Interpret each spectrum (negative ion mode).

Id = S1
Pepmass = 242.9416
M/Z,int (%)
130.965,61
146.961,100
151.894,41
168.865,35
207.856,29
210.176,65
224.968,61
Reads as inorganic or metal-containing ion. A better scan would help confirm this. It comes off at 0.2 min. CE 15.

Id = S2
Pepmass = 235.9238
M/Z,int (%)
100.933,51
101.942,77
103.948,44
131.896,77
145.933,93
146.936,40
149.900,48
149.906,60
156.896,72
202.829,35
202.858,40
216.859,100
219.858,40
Reads as inorganic or metal-containing ion. A better scan would help confirm this. It comes off at 0.3 min. CE 15.

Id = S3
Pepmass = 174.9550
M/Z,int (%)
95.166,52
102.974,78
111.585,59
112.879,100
Reads as inorganic or metal-containing ion. A better scan would help confirm this. It comes off at 0.3 min. CE 15.

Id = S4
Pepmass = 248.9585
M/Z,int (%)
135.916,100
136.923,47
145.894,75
Reads as inorganic or metal-containing ion. A better scan would help confirm this. It comes off at 0.4 min. CE 15.

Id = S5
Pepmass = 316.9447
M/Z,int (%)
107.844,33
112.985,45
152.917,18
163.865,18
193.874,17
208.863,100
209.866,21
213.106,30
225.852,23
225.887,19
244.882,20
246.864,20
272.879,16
Reads as inorganic or metal-containing ion. A better scan would help confirm this. It comes off at 0.4 min. CE 15.

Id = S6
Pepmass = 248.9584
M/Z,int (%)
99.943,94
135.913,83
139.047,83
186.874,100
Reads as inorganic or metal-containing ion. A better scan would help confirm this. It comes off at 0.5 min. CE 15.

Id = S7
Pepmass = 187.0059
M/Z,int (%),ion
107.051,100,C7H7O- loss of SO3
109.029,36,C6H5O2- loss of CH2O2S
146.901,22,
Ion C7H7O4S-, likely [M-H]- of C7H8O4S; structure open. A better scan would help confirm this. It comes off at 0.5 min. CE 15.
Possible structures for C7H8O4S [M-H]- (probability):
- 30% p-Cresol sulfate, Cc1ccc(OS(=O)(=O)O)cc1
- 6% o-cresol sulfate, Cc1ccccc1OS(=O)(=O)O
- 64% not listed

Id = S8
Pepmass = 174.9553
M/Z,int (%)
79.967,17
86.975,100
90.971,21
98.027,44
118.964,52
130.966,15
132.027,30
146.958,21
Reads as inorganic or metal-containing ion. A better scan would help confirm this. It comes off at 0.6 min. CE 15.

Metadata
Mass spectrometer: Waters SYNAPT G2-S
